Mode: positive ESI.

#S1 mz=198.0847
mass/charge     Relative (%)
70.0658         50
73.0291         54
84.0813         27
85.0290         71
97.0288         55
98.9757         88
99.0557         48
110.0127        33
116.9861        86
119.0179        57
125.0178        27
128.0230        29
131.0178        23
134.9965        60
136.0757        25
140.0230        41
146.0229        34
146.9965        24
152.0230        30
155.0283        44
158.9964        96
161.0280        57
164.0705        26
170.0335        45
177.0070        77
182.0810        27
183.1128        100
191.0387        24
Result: Composition C6H13N3NaO3+; not identified further. Another ion of the same compound would help confirm this. Much of the strong signal is not assigned to this ion. RT 1.1 min.

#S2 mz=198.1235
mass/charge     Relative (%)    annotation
95.0609         100             C5H7N2+ (loss of C4H9NO2)
138.1025        3
154.1339        41              C8H16N3+ (loss of CO2)
198.1253        12              precursor
Result: Ion formula probably C9H16N3O2+. RT 1.1 min.

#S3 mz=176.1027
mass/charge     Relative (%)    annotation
70.0658         97              C4H8N+ (loss of C2H6N2O3)
71.0498         6               C4H7O+ (loss of C2H7N3O2)
71.0691         16
72.0451         6               C3H6NO+ (loss of C3H8N2O2)
72.0724         9
74.0609         5               C3H8NO+ (loss of C3H6N2O2)
84.0450         9               C4H6NO+ (loss of C2H8N2O2)
84.0814         13              C5H10N+ (loss of CH4N2O3)
86.0604         8               C4H8NO+ (loss of C2H6N2O2)
91.0547         9
102.0916        6               C5H12NO+ (loss of CH2N2O2)
110.0720        5               C5H8N3+ (loss of CH6O3)
113.0712        48              C5H9N2O+ (loss of CH5NO2)
114.0552        7               C5H8NO2+ (loss of CH6N2O)
114.0747        11
115.0766        28
115.0872        10              C5H11N2O+ (loss of CH3NO2)
116.0597        8
116.0707        8               C5H10NO2+ (loss of CH4N2O)
117.0923        5
118.0749        6
118.0860        8               C5H12NO2+ (loss of CH2N2O)
119.0494        14
129.1023        5
132.0656        23              C5H10NO3+ (loss of CH4N2)
134.9817        10
160.0800        6
161.0811        100
Result: Composition C6H14N3O3+; not identified further. Likely class: Carboxylic acids and derivatives. RT 1.1 min.

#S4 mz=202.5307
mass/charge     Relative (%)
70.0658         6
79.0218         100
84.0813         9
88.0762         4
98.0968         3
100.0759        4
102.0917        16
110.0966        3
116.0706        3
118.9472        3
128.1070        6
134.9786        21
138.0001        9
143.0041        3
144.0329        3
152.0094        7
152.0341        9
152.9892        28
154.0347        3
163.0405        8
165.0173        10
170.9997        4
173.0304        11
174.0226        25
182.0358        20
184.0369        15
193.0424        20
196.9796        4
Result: No confident formula. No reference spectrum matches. RT 1.4 min.

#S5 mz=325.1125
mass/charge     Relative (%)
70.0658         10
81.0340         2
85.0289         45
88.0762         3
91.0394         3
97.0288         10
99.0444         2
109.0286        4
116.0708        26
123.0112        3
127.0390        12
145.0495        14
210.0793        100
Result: Mass differences fit C6H12O6 to 145.0495. Small ions: 127.0390 C6H7O3+, 116.0708 C5H10NO2+, 97.0288 C5H5O2+, 85.0289 C4H5O2+, 70.0658 C4H8N+. No confident formula. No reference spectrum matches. RT 1.2 min.

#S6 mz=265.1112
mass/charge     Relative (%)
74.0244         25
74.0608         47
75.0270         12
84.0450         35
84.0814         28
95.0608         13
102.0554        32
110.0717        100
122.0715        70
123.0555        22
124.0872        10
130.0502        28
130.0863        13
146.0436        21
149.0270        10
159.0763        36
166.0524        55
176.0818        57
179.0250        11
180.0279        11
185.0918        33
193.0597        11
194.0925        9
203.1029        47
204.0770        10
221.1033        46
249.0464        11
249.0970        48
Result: Small ions: 124.0872 C6H10N3+, 123.0555 C6H7N2O+, 122.0715 C6H8N3+, 110.0717 C5H8N3+, 95.0608 C5H7N2+, 84.0814 C5H10N+, 84.0450 C4H6NO+. Possible markers: 110.0717 (histidine immonium), 84.0814 (lysine or pipecolate immonium), 84.0450 (glutamate or glutamine fragment). No confident formula. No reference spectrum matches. RT 1.1 min.

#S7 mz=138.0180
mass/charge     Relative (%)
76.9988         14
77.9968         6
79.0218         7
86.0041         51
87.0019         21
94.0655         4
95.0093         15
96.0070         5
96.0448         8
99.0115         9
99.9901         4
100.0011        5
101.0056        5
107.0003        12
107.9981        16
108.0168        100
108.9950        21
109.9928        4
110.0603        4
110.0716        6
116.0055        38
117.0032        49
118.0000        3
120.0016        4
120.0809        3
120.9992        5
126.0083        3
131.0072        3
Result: No confident formula. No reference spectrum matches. RT 1.4 min.

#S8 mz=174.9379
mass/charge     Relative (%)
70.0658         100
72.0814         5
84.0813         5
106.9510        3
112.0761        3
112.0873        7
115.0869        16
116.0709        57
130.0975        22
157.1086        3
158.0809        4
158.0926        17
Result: No confident formula. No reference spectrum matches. RT 1.0 min.

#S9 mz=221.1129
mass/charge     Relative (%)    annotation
74.0607         100             C3H8NO+ (loss of C5H9NO4)
84.0450         5               C4H6NO+ (loss of C4H11NO4)
88.0398         3
90.9771         2
102.0554        8               C4H8NO2+ (loss of C4H9NO3)
104.1073        4               C5H14NO+ (loss of C3H3NO4)
120.0657        33              C4H10NO3+ (loss of C4H7NO2)
130.0500        7               C5H8NO3+ (loss of C3H9NO2)
130.0863        2
134.0451        10              C4H8NO4+ (loss of C4H9NO)
147.0734        2
159.0764        8               C6H11N2O3+ (loss of C2H6O2)
185.0921        2
203.1026        17              C8H15N2O4+ (loss of H2O)
221.1124        6               precursor
Result: [M+H]+ of C8H16N2O5; a weak lead is threonyl-threonine, CC(O)C(N)C(=O)NC(C(=O)O)C(C)O or something close to it. Likely class: Carboxylic acids and derivatives. RT 1.1 min.
Ranked candidates for C8H16N2O5 [M+H]+: 0.63 threonyl-threonine, CC(O)C(N)C(=O)NC(C(=O)O)C(C)O; 0.03 CC(O)C(N)C(=O)OC(C)C(N)C(=O)O; 0.34 not listed

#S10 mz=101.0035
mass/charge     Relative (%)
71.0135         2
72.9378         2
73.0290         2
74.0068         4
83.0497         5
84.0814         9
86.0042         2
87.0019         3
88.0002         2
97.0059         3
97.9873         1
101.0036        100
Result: No confident formula. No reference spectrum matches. RT 1.4 min.

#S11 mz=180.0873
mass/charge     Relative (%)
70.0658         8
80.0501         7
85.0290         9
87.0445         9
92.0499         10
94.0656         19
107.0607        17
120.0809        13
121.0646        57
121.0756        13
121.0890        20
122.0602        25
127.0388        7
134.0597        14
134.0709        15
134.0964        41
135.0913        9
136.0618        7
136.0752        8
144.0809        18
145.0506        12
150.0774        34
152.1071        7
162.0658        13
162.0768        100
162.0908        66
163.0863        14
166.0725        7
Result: Mass differences fit H2O to 162.0768, CH2O to 150.0774, H2O + NH3 to 145.0506. Small ions: 166.0725 C6H8N5O+, 162.0768 C6H12NO4+, 150.0774 C6H8N5+, 136.0618 C5H6N5+, 134.0964 C9H12N+, 121.0646 C8H9O+, 107.0607 C6H7N2+, 87.0445 C4H7O2+, 70.0658 C4H8N+. No confident formula. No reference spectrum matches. RT 1.3 min.

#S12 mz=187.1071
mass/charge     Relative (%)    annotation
70.0658         34              C4H8N+ (loss of C4H7NO3)
72.0814         2
82.0657         3
97.0764         10              C5H9N2+ (loss of C3H6O3)
116.0708        100             C5H10NO2+ (loss of C3H5NO)
128.0706        5               C6H10NO2+ (loss of C2H5NO)
141.1020        3
143.0814        4               C6H11N2O2+ (loss of C2H4O)
157.0971        15              C7H13N2O2+ (loss of CH2O)
187.1076        25              precursor
Result: [M+H]+ of C8H14N2O3; probably Alanyl-proline, CC(N)C(=O)N1CCCC1C(=O)O or a near isomer. Likely class: Carboxylic acids and derivatives. RT 1.3 min.
Ranked candidates for C8H14N2O3 [M+H]+: 0.72 Alanyl-proline, CC(N)C(=O)N1CCCC1C(=O)O; 0.28 not listed

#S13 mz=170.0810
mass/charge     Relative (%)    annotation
71.0498         6               C4H7O+ (loss of C4H5NO2)
72.0451         4               C3H6NO+ (loss of C5H6O2)
80.0500         2
82.0657         58              C5H8N+ (loss of C3H4O3)
96.0813         5               C6H10N+ (loss of C2H2O3)
100.0761        3
108.0448        4               C6H6NO+ (loss of C2H6O2)
109.0525        3
110.0604        25              C6H8NO+ (loss of C2H4O2)
112.0760        2
122.0602        4               C7H8NO+ (loss of CH4O2)
123.0680        32              C7H9NO+•
124.0759        15              C7H10NO+ (loss of CH2O2)
125.0347        23
125.0710        4
126.0552        5               C6H8NO2+ (loss of C2H4O)
128.0708        12              C6H10NO2+ (loss of C2H2O)
134.0601        7               C8H8NO+ (loss of 2 H2O)
141.9933        5
147.0135        2
152.0706        100             C8H10NO2+ (loss of H2O)
152.1005        4
153.0658        59
170.0806        50              precursor
Result: C8H12NO3+; most likely C8H11NO3 as [M+H]+. No structure assigned. RT 1.1 min.

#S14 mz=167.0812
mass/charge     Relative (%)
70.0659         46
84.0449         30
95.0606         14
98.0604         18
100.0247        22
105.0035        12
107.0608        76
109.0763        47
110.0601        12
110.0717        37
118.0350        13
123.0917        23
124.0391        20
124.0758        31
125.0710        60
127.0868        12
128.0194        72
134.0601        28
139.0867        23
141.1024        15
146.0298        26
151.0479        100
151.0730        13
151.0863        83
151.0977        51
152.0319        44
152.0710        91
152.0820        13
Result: Ion formula probably C8H11N2O2+. This scan alone may not settle the call. RT 1.1 min.

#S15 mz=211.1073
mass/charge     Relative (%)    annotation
70.0658         38              C4H8N+ (loss of C6H7NO3)
73.0289         5               C3H5O2+ (loss of C7H10N2O)
81.0339         5               C5H5O+ (loss of C5H10N2O2)
85.0290         14              C4H5O2+ (loss of C6H10N2O)
86.0970         45              C5H12N+ (loss of C5H3NO3)
87.0446         18              C4H7O2+ (loss of C6H8N2O)
95.0609         12              C5H7N2+ (loss of C5H8O3)
97.0289         8               C5H5O2+ (loss of C5H10N2O)
98.0605         19              C5H8NO+ (loss of C5H7NO2)
98.9756         8
109.0285        4               C6H5O2+ (loss of C4H10N2O)
114.0911        6               C6H12NO+ (loss of C4H3NO2)
116.9859        5
121.0762        15              C7H9N2+ (loss of C3H6O3)
125.0707        11              C6H9N2O+ (loss of C4H6O2)
127.0387        6               C6H7O3+ (loss of C4H8N2)
127.0723        5
134.9960        5
138.1275        10
139.0726        25
147.0913        5               C9H11N2+ (loss of CH2O2 + H2O)
150.0912        8               C9H12NO+ (loss of CH3NO2)
158.9959        6
165.1021        17              C9H13N2O+ (loss of CH2O2)
177.0065        5
183.1493        11
193.0971        56              C10H13N2O2+ (loss of H2O)
211.1077        100             precursor
Result: Ion formula probably C10H15N2O3+. This spectrum alone may not be enough to confirm it. RT 1.2 min.
Ranked candidates for C10H14N2O3 [M+H]+: 0.25 Cyclic-Pro-hyp, O=C1C2CC(O)CN2C(=O)C2CCCN12; 0.75 not listed

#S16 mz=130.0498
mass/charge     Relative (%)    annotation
70.0658         22
84.0449         100             C4H6NO+ (loss of CH2O2)
130.0500        14              precursor
Result: Composition C5H8NO3+; not identified further. RT 1.2 min.
Ranked candidates: 0.30 glutamic acid, NC(CCC(=O)O)C(=O)O as [M+H-H2O]+; 0.04 Pyroglutamic acid, O=C1CCC(C(=O)O)N1 as [M+H]+; 0.03 4-Oxoproline, O=C1CNC(C(=O)O)C1 as [M+H]+; 0.63 not listed

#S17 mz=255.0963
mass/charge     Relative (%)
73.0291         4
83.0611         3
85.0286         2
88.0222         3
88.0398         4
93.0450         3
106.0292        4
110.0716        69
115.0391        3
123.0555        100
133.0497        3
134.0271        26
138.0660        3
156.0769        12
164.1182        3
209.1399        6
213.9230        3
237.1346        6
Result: Ion formula probably C11H15N2O5+. RT 1.1 min.

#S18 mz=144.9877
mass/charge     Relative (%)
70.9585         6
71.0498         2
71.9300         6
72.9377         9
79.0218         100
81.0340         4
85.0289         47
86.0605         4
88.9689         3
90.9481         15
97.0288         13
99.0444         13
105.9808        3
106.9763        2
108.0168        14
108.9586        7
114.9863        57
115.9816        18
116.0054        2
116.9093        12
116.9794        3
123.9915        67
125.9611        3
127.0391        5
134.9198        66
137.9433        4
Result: No confident formula. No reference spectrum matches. RT 1.5 min.

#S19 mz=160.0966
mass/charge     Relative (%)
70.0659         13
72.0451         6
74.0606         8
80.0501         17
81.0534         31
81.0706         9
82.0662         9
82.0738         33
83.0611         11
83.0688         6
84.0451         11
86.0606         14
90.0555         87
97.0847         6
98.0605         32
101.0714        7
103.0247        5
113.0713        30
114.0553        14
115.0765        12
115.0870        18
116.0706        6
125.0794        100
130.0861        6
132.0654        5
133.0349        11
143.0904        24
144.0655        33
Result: C7H14NO3+; most likely C7H13NO3 as [M+H]+. No structure assigned. RT 1.1 min.

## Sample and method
Organism: Streptomyces sp. 11-1-2
Acquired on: Q Exactive
Study design: Streptomyces sp. 11-1-2, a potato scab pathogen, was cultured on two nutrient-rich agar media to profile its specialized metabolites, including the phytotoxins nigericin and geldanamycin. Extracts from strain cultures were compared with medium-only controls.
Genotype: wild type
Material: agar culture ethyl acetate extract
Medium: modified maltose-yeast extract-malt extract agar
Time: 14 days
Strain: 11-1-2
Study: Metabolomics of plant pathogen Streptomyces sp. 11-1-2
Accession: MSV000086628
